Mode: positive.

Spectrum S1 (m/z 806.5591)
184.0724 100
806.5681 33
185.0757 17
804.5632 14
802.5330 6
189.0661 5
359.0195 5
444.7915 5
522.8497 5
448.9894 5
Tentatively the lipid PC 38:7 (C46H78NO8P, [M+H]+). The selected precursor is its M+2 isotope peak. (p = 0.66). RT = 399 s

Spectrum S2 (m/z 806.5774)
184.0722 100 C5H15NO4P+
806.5659 63 C46H81NO8P+ (precursor)
804.5439 13
265.2695 11
802.5388 10
465.8908 9
198.8619 9
311.8999 8
575.0443 8
185.0764 8
Tentatively the lipid PC 38:6 (C46H80NO8P, [M+H]+). A better scan would help confirm this. (p = 0.69). RT = 400 s

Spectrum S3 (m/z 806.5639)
184.0717 100 C5H15NO4P+
806.5730 51 C46H81NO8P+ (precursor)
803.5253 9
804.6203 7
630.6183 6
745.4720 6
744.4619 6
185.0806 6 C9H13O4+
803.4230 5
188.0548 5 C7H10NO5+
Tentative composition C46H81NO8P+. (p = 0.58). RT = 401 s

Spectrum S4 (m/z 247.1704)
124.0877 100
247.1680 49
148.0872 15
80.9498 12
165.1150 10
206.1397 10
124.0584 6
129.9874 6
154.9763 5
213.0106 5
Tentative composition C16H23O2+. (p = 0.54). RT = 402 s

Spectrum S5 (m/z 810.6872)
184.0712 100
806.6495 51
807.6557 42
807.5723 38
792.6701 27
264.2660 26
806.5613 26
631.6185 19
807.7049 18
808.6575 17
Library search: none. No confident formula. Mass differences fit H2O to 792.6701. RT = 405 s

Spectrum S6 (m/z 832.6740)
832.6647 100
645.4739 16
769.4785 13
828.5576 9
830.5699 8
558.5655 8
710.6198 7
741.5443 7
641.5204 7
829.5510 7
Tentative composition C48H91NNaO8+. Another ion of the same compound would help confirm this. RT = 405 s

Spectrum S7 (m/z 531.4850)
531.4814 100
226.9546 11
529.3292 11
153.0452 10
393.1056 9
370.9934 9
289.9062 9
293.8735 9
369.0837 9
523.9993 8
The ion is C32H64N2NaO2+. Another ion of the same compound would help confirm this. RT = 424 s

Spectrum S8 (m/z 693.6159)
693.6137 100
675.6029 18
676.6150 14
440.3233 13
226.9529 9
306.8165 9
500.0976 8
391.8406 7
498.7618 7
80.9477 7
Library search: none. Ranked ion formulas (unconfirmed): C42H81N2O5+, score 0.08. Mass differences fit H2O to 675.6029. RT = 424 s

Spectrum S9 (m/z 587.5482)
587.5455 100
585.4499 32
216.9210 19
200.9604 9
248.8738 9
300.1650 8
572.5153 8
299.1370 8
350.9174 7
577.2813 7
The ion is C36H72N2NaO2+. Another ion of the same compound would help confirm this. RT = 445 s

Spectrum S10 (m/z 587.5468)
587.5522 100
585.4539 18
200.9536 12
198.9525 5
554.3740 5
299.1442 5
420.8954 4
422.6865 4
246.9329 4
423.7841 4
Tentative composition C36H72N2NaO2+. Another ion of the same compound would help confirm this. RT = 446 s

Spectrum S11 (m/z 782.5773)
184.0726 100 C5H15NO4P+
782.5688 14 C44H81NO8P+ (precursor)
124.9992 7 C2H6O4P+
218.9283 5
226.9522 5
86.1013 5
184.8898 5
146.9786 5
158.9661 4
258.8538 4
Tentatively the lipid PC 36:4 (C44H80NO8P, [M+H]+). (p = 0.61). RT = 446 s

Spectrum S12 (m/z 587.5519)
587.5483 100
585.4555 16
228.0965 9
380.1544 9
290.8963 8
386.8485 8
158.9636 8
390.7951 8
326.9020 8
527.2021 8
Tentative composition C36H72N2NaO2+. Another ion of the same compound would help confirm this. RT = 447 s

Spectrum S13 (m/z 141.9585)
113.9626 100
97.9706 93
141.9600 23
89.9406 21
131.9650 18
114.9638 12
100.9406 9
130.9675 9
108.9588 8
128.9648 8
Likely inorganic or metal-containing ion. (p = 0.80). RT = 457 s

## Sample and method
Species: Homo sapiens
MS platform: maXis
Preparation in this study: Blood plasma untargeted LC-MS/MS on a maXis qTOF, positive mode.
Run details: time: 005 min after dosing; method: LC-MS/MS positive mode maXis; material: blood plasma; treatment: probe drugs (omeprazole, dextromethorphan, caffeine, midazolam); clinical group: before antibiotics
Study: INN - Drug Metabolism Blood
Repository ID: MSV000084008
